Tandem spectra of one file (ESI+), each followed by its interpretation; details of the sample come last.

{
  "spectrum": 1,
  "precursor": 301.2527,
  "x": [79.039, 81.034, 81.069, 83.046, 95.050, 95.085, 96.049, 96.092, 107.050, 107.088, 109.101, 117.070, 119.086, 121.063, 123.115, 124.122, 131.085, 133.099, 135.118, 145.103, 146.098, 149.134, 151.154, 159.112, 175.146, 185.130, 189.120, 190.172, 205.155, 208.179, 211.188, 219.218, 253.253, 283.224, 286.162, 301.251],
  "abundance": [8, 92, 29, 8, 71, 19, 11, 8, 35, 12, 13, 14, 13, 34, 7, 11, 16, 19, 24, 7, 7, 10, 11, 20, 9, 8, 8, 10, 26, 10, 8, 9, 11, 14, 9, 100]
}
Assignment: Tentative composition C21H33O+. Estimated probability 0.87. RT 420 s.
Structure candidates for C21H32O [M+H]+, most likely first: Allylestrenol, C=CCC1(O)CCC2C3CCC4=CCCCC4C3CCC21C, p=0.24; CC(=CCCc1ccoc1)CCCC1(C)C(C)=CCCC1C (in silico), p=0.03; not listed, p=0.73
Peak formulas, by exact mass: 301.251 C21H33O+ precursor; 190.172 C14H22+•; 135.118 C10H15+ (C11H18O lost); 131.085 C10H11+ (C11H22O lost); 119.086 C9H11+ (C12H22O lost); 117.070 C9H9+ (C12H24O lost); 109.101 C8H13+ (C13H20O lost); 95.085 C7H11+; 95.050 C6H7O+; 81.069 C6H9+; 81.034 C5H5O+

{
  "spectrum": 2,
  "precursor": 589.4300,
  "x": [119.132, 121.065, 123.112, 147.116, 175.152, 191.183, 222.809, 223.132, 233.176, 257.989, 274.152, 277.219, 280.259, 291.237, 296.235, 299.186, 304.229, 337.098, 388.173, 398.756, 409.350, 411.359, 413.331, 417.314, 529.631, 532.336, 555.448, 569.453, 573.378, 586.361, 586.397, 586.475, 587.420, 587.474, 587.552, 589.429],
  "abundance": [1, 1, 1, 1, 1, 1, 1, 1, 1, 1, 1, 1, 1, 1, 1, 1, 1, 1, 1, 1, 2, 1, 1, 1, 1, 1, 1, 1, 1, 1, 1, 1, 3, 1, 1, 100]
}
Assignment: Tentative composition C30H62NaO9+. Another ion of the same compound would help confirm this. RT 420 s.

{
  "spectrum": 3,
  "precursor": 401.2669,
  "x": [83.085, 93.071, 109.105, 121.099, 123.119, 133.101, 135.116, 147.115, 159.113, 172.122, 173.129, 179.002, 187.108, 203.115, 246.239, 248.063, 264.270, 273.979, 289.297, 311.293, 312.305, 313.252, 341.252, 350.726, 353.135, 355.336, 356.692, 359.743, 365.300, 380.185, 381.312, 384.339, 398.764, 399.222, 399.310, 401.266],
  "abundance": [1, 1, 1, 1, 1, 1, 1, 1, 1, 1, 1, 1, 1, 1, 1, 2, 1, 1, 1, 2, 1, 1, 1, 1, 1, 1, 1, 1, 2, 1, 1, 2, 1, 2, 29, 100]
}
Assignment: Tentative composition C23H38NaO4+. Another ion of the same compound would help confirm this. RT 421 s.

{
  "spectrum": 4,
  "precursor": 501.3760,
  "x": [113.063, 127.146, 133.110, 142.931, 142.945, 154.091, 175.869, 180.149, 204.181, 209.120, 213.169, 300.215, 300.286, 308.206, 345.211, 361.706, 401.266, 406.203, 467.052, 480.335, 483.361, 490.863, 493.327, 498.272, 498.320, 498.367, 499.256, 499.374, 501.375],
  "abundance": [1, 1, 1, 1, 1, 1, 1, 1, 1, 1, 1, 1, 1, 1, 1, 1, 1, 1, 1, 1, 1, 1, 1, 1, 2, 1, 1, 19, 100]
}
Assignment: Tentative composition C26H54NaO7+. Another ion of the same compound would help confirm this. RT 422 s.

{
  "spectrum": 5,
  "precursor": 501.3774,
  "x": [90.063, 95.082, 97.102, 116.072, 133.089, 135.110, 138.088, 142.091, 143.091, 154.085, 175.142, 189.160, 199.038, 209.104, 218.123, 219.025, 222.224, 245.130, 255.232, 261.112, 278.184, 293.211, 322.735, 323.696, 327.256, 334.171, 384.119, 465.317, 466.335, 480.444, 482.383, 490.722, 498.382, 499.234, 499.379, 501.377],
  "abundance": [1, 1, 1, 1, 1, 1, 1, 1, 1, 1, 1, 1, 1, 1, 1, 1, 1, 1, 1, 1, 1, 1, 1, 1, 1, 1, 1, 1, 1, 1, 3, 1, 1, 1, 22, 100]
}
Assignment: Tentative composition C26H54NaO7+. Another ion of the same compound would help confirm this. RT 422 s.

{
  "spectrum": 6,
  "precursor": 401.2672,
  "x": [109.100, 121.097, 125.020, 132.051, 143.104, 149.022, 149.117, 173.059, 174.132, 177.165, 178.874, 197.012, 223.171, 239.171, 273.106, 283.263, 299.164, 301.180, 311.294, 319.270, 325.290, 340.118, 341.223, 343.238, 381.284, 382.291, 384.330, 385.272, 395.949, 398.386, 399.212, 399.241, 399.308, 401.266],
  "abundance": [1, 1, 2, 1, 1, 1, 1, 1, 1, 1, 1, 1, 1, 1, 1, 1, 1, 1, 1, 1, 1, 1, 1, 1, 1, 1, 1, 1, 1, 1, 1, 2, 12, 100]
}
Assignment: Tentative composition C23H38NaO4+. Another ion of the same compound would help confirm this. RT 423 s.

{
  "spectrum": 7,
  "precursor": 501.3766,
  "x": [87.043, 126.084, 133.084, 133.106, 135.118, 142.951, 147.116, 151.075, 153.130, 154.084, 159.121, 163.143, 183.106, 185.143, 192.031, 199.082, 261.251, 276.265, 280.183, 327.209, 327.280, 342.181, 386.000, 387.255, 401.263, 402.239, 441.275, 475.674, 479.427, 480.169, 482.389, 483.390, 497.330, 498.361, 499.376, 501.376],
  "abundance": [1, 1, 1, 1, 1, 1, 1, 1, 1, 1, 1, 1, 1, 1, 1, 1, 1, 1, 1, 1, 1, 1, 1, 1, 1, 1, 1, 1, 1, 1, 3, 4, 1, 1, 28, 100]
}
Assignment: Tentative composition C26H54NaO7+. Another ion of the same compound would help confirm this. RT 423 s.

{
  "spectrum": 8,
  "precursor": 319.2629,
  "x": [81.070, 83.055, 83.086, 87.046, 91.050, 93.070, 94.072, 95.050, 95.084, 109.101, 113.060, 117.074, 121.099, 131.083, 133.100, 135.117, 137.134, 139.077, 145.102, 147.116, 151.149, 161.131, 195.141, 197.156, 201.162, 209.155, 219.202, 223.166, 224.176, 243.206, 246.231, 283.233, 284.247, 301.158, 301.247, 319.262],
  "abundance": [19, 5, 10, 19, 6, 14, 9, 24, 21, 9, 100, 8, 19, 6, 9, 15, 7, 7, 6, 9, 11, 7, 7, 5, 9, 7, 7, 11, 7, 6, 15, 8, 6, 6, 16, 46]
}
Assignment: The ion is C21H35O2+. A better scan would help confirm this. Estimated probability 0.98. RT 424 s.
Peak formulas, by exact mass: 319.262 C21H35O2+ precursor; 151.149 C11H19+ (C10H16O2 lost); 147.116 C11H15+ (C10H20O2 lost); 145.102 C11H13+ (C10H22O2 lost); 135.117 C10H15+ (C11H20O2 lost); 133.100 C10H13+ (C11H22O2 lost); 113.060 C6H9O2+; 109.101 C8H13+; 93.070 C7H9+; 83.086 C6H11+; 81.070 C6H9+

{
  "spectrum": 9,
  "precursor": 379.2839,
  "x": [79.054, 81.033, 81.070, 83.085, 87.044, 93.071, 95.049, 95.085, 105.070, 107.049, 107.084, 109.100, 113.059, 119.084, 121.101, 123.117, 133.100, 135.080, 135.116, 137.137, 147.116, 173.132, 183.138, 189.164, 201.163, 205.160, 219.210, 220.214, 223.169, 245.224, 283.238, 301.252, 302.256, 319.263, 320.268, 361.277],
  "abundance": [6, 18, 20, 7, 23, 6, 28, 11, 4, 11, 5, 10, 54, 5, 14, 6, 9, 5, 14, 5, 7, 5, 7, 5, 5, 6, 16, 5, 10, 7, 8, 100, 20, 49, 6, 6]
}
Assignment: Tentatively Persenone A, CCCCCC=CCC=CCCCCCC=CC(=O)CC(O)COC(C)=O or a related isomer (C23H38O4, [M+H]+). Estimated probability 0.52. RT 425 s.
Structure candidates for C23H38O4 [M+H]+, most likely first: Persenone A, CCCCCC=CCC=CCCCCCC=CC(=O)CC(O)COC(C)=O, p=0.52; not listed, p=0.48
Peak formulas, by exact mass: 319.263 C21H35O2+ (C2H4O2 lost); 301.252 C21H33O+ (C2H6O3 lost); 223.169 C14H23O2+ (C9H16O2 lost); 219.210 C16H27+ (C7H12O4 lost); 201.163 C15H21+ (C8H18O4 lost); 189.164 C14H21+ (C9H18O4 lost); 183.138 C11H19O2+ (C12H20O2 lost); 173.132 C13H17+; 135.116 C10H15+; 135.080 C9H11O+; 133.100 C10H13+; 123.117 C9H15+; 121.101 C9H13+; 113.059 C6H9O2+; 109.100 C8H13+; 107.049 C7H7O+; 105.070 C8H9+; 95.085 C7H11+; 95.049 C6H7O+; 87.044 C4H7O2+; 83.085 C6H11+; 81.070 C6H9+; 81.033 C5H5O+; 79.054 C6H7+

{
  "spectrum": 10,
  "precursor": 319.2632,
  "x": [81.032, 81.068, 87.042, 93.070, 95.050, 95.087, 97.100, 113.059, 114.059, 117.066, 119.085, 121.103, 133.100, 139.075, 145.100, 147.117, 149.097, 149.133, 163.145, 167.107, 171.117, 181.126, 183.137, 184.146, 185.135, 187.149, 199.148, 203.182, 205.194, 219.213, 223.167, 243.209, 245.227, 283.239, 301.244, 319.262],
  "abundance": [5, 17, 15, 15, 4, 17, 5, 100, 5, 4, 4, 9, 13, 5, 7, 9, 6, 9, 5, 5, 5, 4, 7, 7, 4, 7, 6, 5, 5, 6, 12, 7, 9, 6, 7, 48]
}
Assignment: The ion is C21H35O2+. A better scan would help confirm this. Estimated probability 0.97. RT 425 s.
Structure candidates for C21H34O2 [M+H]+, most likely first: 3alpha-hydroxy-5alpha-pregnan-20-one, CC(=O)C1CCC2C3CCC4CC(O)CCC4(C)C3CCC12C, p=0.29; 5alpha-pregnan-20beta-ol-3-one, CC(O)C1CCC2C3CCC4CC(=O)CCC4(C)C3CCC12C, p=0.08; CC1CC(=O)CC2CCC3C(CCC4(C)C3CCC4(C)O)C12C, p=0.07; not listed, p=0.56
Peak formulas, by exact mass: 319.262 C21H35O2+ precursor; 245.227 C18H29+ (C3H6O2 lost); 243.209 C18H27+ (C3H8O2 lost); 205.194 C15H25+ (C6H10O2 lost); 183.137 C11H19O2+ (C10H16 lost); 171.117 C13H15+ (C8H20O2 lost); 167.107 C10H15O2+ (C11H20 lost); 149.097 C10H13O+ (C11H22O lost); 147.117 C11H15+ (C10H20O2 lost); 139.075 C8H11O2+ (C13H24 lost); 133.100 C10H13+ (C11H22O2 lost); 119.085 C9H11+; 113.059 C6H9O2+; 97.100 C7H13+; 93.070 C7H9+

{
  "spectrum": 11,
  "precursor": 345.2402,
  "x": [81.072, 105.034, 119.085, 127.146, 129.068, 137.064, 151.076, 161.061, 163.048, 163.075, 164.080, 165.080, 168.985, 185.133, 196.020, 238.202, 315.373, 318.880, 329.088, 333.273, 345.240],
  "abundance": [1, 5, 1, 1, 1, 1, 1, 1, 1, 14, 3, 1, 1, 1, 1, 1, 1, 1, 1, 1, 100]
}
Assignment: Tentative composition C22H33O3+. A better scan would help confirm this. Estimated probability 0.88. RT 427 s.
Structure candidates for C22H32O3 [M+H]+, most likely first: CCCC1(C)OC1CCC(C)=CCCOc1ccc2c(c1)OCC2C, p=0.16; CCCC1(C)OC1CCC(C)=CCCOc1ccc2c(c1)OC(C)C2, p=0.14; CC(=CCOc1ccc2c(c1)OCCC2)CCC1OC1(C)CC(C)C, p=0.07; not listed, p=0.63
Peak formulas, by exact mass: 345.240 C22H33O3+ precursor; 163.075 C10H11O2+ (C12H22O lost); 119.085 C9H11+; 105.034 C7H5O+

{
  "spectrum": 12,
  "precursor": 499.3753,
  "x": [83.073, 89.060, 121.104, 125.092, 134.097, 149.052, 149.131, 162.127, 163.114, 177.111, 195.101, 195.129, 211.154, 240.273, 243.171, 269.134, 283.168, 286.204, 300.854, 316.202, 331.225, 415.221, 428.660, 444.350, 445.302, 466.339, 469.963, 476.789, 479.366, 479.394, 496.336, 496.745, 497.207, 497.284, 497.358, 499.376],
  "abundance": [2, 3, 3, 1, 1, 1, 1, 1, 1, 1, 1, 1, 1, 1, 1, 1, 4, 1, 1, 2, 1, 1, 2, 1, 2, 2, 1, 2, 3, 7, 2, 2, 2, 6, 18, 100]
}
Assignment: Tentative composition C30H52NaO4+. RT 430 s.

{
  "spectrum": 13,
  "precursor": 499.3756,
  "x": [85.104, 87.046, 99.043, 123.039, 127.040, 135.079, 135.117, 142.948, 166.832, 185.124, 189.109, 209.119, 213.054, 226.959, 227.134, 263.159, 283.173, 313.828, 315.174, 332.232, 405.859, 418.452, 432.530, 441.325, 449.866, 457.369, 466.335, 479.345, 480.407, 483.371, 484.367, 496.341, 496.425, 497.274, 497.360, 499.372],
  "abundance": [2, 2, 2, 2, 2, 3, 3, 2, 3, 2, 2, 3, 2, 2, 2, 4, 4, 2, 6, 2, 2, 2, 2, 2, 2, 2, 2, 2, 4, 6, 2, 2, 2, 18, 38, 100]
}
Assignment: Tentative composition C30H52NaO4+. RT 430 s.

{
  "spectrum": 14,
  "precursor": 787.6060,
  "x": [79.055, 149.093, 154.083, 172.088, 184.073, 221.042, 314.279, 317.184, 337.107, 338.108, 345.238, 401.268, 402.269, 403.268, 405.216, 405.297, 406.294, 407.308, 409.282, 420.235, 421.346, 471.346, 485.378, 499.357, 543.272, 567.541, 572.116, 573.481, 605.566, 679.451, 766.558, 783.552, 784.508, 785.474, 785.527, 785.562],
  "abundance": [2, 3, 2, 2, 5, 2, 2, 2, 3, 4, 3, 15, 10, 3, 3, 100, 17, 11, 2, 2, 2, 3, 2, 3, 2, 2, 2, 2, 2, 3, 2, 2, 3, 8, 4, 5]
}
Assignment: Likely formula C23H42O4 ([2M+Na]+, ion C46H84NaO8+). Likely class: Fatty Acyls. Another ion of the same compound would help confirm this. Estimated probability 0.87. RT 432 s.
Peak formulas, by exact mass: 401.268 C25H37O4+

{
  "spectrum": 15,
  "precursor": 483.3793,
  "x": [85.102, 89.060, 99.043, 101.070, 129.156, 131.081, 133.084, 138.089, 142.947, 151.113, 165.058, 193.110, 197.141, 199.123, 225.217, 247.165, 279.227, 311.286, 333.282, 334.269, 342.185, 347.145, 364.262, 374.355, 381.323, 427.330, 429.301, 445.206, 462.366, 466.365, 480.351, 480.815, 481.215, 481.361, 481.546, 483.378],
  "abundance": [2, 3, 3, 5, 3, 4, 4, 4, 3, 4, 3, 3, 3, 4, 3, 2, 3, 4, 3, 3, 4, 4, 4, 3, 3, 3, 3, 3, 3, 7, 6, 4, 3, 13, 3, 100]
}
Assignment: By mass alone: 131.081 C5H11N2O2+, 101.070 C4H9N2O+, 89.060 C4H9O2+, 85.102 C6H13+. Possible markers: 89.060 (polyethylene glycol unit). RT 435 s.

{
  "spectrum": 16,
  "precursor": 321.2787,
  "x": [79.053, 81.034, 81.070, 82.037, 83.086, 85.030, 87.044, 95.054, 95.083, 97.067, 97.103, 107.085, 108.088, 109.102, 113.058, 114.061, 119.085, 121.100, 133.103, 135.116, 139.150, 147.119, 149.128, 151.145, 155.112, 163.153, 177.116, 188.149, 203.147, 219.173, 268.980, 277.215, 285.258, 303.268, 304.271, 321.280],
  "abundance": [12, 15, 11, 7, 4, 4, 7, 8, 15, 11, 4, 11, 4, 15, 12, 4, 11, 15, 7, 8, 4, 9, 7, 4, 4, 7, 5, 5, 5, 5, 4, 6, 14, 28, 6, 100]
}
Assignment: The ion is C21H37O2+. A better scan would help confirm this. RT 437 s.

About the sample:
Organism: Homo sapiens
MS platform: maXis
Preparation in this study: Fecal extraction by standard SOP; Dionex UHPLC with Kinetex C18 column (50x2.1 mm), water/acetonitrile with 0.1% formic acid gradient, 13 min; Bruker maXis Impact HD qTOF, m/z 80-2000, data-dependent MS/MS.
Material: feces
Study: Danone fermentation study
Keywords: fecal, fermentation, fermented foods
Repository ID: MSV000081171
